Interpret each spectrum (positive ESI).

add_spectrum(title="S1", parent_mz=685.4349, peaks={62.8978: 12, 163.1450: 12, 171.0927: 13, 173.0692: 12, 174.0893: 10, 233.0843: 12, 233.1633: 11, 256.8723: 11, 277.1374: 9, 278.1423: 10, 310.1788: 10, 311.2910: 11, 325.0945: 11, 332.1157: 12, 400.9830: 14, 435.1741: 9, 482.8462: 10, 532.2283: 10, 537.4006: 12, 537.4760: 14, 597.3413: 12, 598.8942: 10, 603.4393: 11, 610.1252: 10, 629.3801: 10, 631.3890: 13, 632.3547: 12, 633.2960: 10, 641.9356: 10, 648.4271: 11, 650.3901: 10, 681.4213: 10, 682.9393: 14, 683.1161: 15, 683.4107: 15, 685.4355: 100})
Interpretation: Ion formula C42H63NaO4P+; adduct and structure open. This ion alone may not settle the call. Eluted at 7.9 min.

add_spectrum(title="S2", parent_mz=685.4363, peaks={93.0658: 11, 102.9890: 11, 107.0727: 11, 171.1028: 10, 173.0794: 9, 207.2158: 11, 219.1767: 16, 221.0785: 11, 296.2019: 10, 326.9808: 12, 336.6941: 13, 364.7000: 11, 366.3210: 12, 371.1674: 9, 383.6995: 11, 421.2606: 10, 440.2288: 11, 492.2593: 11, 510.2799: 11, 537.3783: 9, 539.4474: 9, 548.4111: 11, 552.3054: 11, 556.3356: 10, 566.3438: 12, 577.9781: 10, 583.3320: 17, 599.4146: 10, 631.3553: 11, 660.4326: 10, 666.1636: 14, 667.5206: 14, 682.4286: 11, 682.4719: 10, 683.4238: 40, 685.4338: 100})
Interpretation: Ion formula C42H63NaO4P+; adduct and structure open. This ion alone may not settle the call. Eluted at 8.0 min.

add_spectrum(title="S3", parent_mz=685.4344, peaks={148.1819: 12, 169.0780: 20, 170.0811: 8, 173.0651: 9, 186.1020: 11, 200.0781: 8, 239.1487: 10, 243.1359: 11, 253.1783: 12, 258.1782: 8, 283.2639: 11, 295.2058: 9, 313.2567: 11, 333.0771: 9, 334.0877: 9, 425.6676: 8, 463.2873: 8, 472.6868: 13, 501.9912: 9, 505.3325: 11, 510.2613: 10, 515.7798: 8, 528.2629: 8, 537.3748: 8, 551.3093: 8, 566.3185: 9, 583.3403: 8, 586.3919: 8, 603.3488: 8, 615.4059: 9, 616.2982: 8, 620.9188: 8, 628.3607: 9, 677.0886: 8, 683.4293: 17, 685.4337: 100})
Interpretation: Tentative composition C42H63NaO4P+. This ion alone may not settle the call. Eluted at 8.0 min.

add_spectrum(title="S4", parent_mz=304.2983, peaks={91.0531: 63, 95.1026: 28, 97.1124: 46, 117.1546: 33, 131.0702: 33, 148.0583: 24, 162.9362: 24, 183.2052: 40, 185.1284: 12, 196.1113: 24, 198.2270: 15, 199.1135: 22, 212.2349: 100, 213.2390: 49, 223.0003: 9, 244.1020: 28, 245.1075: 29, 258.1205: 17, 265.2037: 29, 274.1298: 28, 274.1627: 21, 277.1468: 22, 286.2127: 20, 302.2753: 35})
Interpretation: Assigned ions: 212.2349 C14H30N+, 91.0531 C7H7+. Tentative composition C21H38N+. Some main peaks are unassigned, so the spectrum may be mixed. Eluted at 8.0 min.

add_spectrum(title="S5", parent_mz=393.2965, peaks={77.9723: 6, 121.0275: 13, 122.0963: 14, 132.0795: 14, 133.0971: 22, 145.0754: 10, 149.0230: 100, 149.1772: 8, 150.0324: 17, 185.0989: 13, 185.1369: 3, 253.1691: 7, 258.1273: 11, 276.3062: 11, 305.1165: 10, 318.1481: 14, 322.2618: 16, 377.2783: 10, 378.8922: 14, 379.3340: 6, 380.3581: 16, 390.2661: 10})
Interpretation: Tentative composition C22H42NaO4+. A better scan would help confirm this. Eluted at 8.1 min.

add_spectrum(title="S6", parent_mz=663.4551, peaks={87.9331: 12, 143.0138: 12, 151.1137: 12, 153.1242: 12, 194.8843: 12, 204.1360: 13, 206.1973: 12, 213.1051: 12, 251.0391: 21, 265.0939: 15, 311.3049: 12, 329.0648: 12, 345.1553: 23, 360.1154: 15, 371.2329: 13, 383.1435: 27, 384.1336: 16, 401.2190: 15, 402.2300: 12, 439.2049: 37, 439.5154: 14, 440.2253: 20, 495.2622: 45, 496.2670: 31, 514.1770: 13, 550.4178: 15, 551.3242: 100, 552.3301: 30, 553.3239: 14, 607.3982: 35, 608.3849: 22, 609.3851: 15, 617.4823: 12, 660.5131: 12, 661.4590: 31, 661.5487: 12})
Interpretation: Fragments: 551.3242 C34H48O4P+, 495.2622 C30H40O4P+. Tentatively Tris(2,4-di-tert-butylphenyl)phosphate, CC(C)(C)c1ccc(OP(=O)(Oc2ccc(C(C)(C)C)cc2C(C)(C)C)Oc2ccc(C(C)(C)C)cc2C(C)(C)C)c(C(C)(C)C)c1 or a related isomer (C42H63O4P, [M+H]+). Eluted at 8.1 min.

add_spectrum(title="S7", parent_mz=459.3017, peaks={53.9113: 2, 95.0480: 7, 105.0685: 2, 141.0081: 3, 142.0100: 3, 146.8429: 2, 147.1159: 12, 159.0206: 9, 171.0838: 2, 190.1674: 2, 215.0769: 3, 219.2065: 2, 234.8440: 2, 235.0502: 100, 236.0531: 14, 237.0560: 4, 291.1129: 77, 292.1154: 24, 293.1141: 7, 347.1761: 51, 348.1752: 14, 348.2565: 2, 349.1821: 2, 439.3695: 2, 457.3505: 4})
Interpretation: Fragment formulas: 347.1761 C20H28O3P+, 291.1129 C16H20O3P+, 235.0502 C12H12O3P+, 147.1159 C11H15+. Likely formula C28H43O3P ([M+H]+, ion C28H44O3P+). Likely class: Benzene and substituted derivatives. (p = 0.89). Eluted at 8.1 min.
Structure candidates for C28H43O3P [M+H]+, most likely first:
  bis(2,4-ditert-butylphenyl) hydrogen phosphite, CC(C)(C)c1ccc(OP(O)Oc2ccc(C(C)(C)C)cc2C(C)(C)C)c(C(C)(C)C)c1 (49%)
  bis(3,5-ditert-butylphenyl) hydrogen phosphite, CC(C)(C)c1cc(OP(O)Oc2cc(C(C)(C)C)cc(C(C)(C)C)c2)cc(C(C)(C)C)c1 (3%)
  bis(3,4-ditert-butylphenyl) hydrogen phosphite, CC(C)(C)c1ccc(OP(O)Oc2ccc(C(C)(C)C)c(C(C)(C)C)c2)cc1C(C)(C)C (3%)
  something else (45%)

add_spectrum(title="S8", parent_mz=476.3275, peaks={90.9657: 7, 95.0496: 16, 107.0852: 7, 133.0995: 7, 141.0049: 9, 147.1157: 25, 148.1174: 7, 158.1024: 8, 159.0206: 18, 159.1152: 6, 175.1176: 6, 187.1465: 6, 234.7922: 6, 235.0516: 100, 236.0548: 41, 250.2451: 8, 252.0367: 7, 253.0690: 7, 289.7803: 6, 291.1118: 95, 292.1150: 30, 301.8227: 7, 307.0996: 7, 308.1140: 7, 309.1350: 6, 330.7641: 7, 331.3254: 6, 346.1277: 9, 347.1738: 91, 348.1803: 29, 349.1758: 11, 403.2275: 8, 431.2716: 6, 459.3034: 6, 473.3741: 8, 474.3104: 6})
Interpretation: Tentative composition C30H42N3O2+. A better scan would help confirm this. (p = 0.80). Eluted at 8.1 min.

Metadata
Instrument: maXis
Study design: A library of known pharmacologically active compounds was pooled by plate row and analysed by LC-MS/MS to build reference spectra for a spectral library. Each run holds a pool of compounds from one library stock plate, with no biological comparison.
Sample: dose: 10 µM; run type: standard; extract: methanol
Title: NIH Pharmacologically Active Library
